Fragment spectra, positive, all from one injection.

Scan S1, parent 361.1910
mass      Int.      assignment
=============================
249.0668  20.81     C13H14O3P+
305.1291  82.08     C17H22O3P+ loss of C4H8
361.1915  100.00    C21H30O3P+ (precursor)
Interpretation: Tentative composition C21H30O3P+. Likely class: Benzene and substituted derivatives. Elutes at 34.9 min.
Candidates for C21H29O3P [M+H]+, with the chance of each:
CC(C)(C)c1ccc(OP(C)(=O)Oc2ccc(C(C)(C)C)cc2)cc1 (13%)
CC(C)(C)c1ccccc1OP(C)(=O)Oc1ccccc1C(C)(C)C (in silico) (3%)
other (84%)

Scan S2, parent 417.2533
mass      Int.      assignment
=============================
249.0660  2.19
305.1290  25.37     C17H22O3P+
361.1913  100.00    C21H30O3P+ loss of C4H8
417.2538  12.48     C25H38O3P+ (precursor)
Interpretation: C25H38O3P+; most likely C25H37O3P as [M+H]+. No structure assigned. Likely class: Benzene and substituted derivatives. Elutes at 35.9 min.
Candidates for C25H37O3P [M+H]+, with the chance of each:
CC(C)(C)c1ccc(OP(C)(=O)Oc2ccc(C(C)(C)C)cc2C(C)(C)C)cc1 (in silico) (8%)
Cc1ccc(OP(O)Oc2ccc(C(C)(C)C)cc2C(C)(C)C)c(C(C)(C)C)c1 (5%)
Cc1cc(C(C)(C)C)ccc1OP(O)Oc1ccc(C(C)(C)C)cc1C(C)(C)C (4%)
other (83%)

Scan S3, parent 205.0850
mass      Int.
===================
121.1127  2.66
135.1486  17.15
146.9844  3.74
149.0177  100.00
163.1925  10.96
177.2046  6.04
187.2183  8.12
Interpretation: C12H13O3+; most likely C12H12O3 as [M+H]+. No structure assigned. Some main peaks are unassigned, so the spectrum may be mixed. Elutes at 34.5 min.

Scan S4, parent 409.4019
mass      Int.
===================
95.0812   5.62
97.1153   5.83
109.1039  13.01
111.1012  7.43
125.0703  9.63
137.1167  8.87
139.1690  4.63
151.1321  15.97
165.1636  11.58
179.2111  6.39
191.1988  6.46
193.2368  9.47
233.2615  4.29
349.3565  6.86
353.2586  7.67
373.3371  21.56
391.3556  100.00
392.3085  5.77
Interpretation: Ion formula C27H53O2+; adduct and structure open. A better scan would help confirm this. Some main peaks are unassigned, so the spectrum may be mixed. Elutes at 35.6 min.

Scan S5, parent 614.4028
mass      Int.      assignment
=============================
91.0536   100.00    C7H7+
95.0839   4.14
105.0329  17.23     C7H5O+
111.0436  19.93     C6H7O2+
129.0542  30.06     C6H9O3+
140.1064  3.76
140.1428  14.29
171.0796  3.96
239.2344  5.44
363.2711  5.44
385.2924  10.28     C22H41O5+
460.4088  4.94
475.3977  39.00
501.4038  3.49
502.4106  11.00
557.4572  12.86
598.4944  11.07
599.4962  3.71
Interpretation: Tentative composition C36H56NO7+. Elutes at 34.8 min.
Candidates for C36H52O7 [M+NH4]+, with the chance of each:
CC(C)CCCCCCCCCCCCC(=O)OCC(O)C1OC(c2ccccc2)OC2COC(c3ccccc3)OC21 (7%)
CCCCCCCCCCCCCCCC(=O)OCC(O)C1OC(c2ccccc2)OC2COC(c3ccccc3)OC21 (5%)
other (88%)

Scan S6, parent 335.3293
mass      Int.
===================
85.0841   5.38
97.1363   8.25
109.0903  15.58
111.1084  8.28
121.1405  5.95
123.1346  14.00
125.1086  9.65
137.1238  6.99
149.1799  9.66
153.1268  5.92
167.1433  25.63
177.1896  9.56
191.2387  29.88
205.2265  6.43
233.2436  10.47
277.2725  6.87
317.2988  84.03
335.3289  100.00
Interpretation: Ion formula C23H43O+; adduct and structure open. A better scan would help confirm this. Elutes at 35.6 min.

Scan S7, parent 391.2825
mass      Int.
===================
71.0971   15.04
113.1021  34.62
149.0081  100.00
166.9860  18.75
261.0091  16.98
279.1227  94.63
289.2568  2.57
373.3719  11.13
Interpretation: Tentative composition C24H39O4+. A better scan would help confirm this. Some main peaks are unassigned, so the spectrum may be mixed. Elutes at 35.6 min.

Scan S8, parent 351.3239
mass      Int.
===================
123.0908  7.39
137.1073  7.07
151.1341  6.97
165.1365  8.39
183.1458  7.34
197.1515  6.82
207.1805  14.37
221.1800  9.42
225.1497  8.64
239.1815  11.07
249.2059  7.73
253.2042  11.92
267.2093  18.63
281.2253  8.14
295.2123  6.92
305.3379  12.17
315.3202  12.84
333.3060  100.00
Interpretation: Ion formula C23H43O2+; adduct and structure open. A better scan would help confirm this. Some main peaks are unassigned, so the spectrum may be mixed. Elutes at 35.4 min.

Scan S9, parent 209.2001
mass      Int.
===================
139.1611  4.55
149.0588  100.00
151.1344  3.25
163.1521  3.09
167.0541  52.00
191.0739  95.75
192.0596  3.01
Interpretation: Ion formula C13H25N2+; adduct and structure open. A better scan would help confirm this. Some main peaks are unassigned, so the spectrum may be mixed. Elutes at 34.4 min.

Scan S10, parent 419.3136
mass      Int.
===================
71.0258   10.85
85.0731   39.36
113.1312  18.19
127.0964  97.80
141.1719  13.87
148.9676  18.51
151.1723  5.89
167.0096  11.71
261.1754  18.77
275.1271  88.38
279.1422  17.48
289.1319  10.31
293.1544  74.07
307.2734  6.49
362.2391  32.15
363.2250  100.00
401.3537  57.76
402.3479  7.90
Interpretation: Tentative composition C26H43O4+. A better scan would help confirm this. Some main peaks are unassigned, so the spectrum may be mixed. Elutes at 35.6 min.

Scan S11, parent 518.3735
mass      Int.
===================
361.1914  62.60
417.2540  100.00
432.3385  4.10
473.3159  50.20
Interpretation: Losses from the precursor: C2H7N to 473.3159. Ranked ion formulas (unconfirmed): C31H53NO3P+, score 0.25. Elutes at 35.0 min.

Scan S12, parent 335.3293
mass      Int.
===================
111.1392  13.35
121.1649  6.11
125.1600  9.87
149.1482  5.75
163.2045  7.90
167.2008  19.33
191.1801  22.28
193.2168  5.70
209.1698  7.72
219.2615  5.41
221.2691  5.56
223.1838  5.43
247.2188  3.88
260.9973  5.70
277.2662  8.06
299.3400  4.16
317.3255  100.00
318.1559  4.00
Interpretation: Tentative composition C23H43O+. Another ion of the same compound would help confirm this. Elutes at 34.5 min.

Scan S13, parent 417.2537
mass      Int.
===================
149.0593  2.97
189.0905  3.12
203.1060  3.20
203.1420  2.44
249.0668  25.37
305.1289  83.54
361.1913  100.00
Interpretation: Losses from the precursor: C4H8 to 361.1913. Ranked ion formulas (unconfirmed): C25H38O3P+, score 0.28; C26H38ClO2+, score 0.09. Elutes at 35.0 min.

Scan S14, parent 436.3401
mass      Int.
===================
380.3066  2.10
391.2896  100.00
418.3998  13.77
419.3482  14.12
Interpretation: Tentative composition C26H46NO4+. A better scan would help confirm this. Some main peaks are unassigned, so the spectrum may be mixed. Elutes at 35.5 min.

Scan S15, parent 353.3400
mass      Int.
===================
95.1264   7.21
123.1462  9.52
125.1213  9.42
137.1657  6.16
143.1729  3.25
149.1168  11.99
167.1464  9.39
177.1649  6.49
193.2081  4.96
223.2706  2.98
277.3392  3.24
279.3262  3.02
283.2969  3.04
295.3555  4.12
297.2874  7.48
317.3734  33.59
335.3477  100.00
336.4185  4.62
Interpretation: Ion formula C23H45O2+; adduct and structure open. A better scan would help confirm this. Some main peaks are unassigned, so the spectrum may be mixed. Elutes at 35.3 min.

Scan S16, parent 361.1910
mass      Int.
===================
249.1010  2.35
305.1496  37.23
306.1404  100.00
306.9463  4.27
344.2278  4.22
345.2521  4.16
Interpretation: Tentative composition C21H30O3P+. A better scan would help confirm this. Elutes at 36.0 min.

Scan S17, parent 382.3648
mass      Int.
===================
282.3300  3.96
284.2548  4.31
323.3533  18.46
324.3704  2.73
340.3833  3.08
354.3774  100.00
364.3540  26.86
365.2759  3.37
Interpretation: Ion formula C24H48NO2+; adduct and structure open. A better scan would help confirm this. Some main peaks are unassigned, so the spectrum may be mixed. Elutes at 36.0 min.

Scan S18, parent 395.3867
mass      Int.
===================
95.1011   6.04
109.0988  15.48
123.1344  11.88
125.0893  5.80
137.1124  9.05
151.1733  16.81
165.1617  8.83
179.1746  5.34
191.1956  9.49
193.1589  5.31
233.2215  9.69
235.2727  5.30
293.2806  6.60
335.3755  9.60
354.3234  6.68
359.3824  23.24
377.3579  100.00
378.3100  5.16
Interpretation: Ion formula C26H51O2+; adduct and structure open. A better scan would help confirm this. Some main peaks are unassigned, so the spectrum may be mixed. Elutes at 34.7 min.

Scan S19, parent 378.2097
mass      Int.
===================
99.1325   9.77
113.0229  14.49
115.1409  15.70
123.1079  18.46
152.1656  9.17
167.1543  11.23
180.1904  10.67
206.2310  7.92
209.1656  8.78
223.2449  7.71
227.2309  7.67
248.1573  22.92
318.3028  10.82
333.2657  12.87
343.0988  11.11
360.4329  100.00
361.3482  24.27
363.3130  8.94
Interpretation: Low-mass fragments fit 167.1543 C10H19N2+, 113.0229 C5H5O3+. Elutes at 34.6 min.

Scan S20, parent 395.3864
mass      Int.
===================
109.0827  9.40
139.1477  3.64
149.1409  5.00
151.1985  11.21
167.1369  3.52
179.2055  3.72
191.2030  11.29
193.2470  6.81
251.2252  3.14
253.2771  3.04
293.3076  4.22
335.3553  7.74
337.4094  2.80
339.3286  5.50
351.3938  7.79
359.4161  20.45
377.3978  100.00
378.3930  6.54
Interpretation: Ion formula C26H51O2+; adduct and structure open. A better scan would help confirm this. Some main peaks are unassigned, so the spectrum may be mixed. Elutes at 36.1 min.

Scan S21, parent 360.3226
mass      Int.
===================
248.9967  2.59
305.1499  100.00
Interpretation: Ion formula C22H43NNaO+; adduct and structure open. Another ion of the same compound would help confirm this. Some main peaks are unassigned, so the spectrum may be mixed. Elutes at 35.7 min.

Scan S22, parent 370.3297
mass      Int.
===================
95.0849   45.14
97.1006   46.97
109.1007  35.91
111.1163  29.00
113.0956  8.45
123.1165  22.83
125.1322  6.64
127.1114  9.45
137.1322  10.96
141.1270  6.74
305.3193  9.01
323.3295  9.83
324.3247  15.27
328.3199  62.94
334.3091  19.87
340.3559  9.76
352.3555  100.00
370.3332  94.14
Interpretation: Losses from the precursor: 2 H2O to 334.3091, C2H2O to 328.3199, CH2O2 to 324.3247. Low-mass fragments fit 141.1270 C9H17O+, 137.1322 C10H17+, 127.1114 C8H15O+, 125.1322 C9H17+, 123.1165 C9H15+, 113.0956 C7H13O+, 111.1163 C8H15+, 109.1007 C8H13+, 97.1006 C7H13+, 95.0849 C7H11+. Elutes at 34.4 min.

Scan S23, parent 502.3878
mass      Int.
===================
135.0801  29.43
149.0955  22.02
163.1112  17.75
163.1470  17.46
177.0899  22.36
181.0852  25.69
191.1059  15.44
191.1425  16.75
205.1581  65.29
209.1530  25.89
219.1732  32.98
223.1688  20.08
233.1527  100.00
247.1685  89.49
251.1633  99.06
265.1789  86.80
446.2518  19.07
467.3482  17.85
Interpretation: Ranked ion formulas (unconfirmed): C31H52NO4+, score 0.74. If C31H52NO4+: fragments: 265.1789 C16H25O3+, 251.1633 C15H23O3+, 247.1685 C16H23O2+, 233.1527 C15H21O2+, 223.1688 C14H23O2+, 219.1732 C15H23O+, 209.1530 C13H21O2+, 205.1581 C14H21O+, 191.1425 C13H19O+, 191.1059 C12H15O2+, 181.0852 C10H13O3+, 177.0899 C11H13O2+, 163.1470 C12H19+, 163.1112 C11H15O+, 149.0955 C10H13O+, 135.0801 C9H11O+. Elutes at 34.8 min.

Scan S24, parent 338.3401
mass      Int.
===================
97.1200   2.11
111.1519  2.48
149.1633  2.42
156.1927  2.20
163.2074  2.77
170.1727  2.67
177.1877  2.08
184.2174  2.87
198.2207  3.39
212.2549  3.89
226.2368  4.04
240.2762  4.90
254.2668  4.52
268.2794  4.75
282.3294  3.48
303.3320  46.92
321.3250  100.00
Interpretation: Ion formula C22H44NO+; adduct and structure open. A better scan would help confirm this. Some main peaks are unassigned, so the spectrum may be mixed. Elutes at 35.6 min.

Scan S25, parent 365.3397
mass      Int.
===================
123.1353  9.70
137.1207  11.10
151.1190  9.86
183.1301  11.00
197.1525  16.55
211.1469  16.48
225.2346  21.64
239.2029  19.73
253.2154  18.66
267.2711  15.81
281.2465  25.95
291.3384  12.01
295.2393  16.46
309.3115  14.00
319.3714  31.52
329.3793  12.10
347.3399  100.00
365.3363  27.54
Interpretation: Ion formula C24H45O2+; adduct and structure open. A better scan would help confirm this. Some main peaks are unassigned, so the spectrum may be mixed. Elutes at 35.2 min.

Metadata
Sample origin: Homo sapiens
MS platform: LTQ Orbitrap Velos
Material: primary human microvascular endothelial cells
Time: 24 h
Extract: MPLEx chloroform phase (lipids)
Treatment: icMERS-CoV infection
Method: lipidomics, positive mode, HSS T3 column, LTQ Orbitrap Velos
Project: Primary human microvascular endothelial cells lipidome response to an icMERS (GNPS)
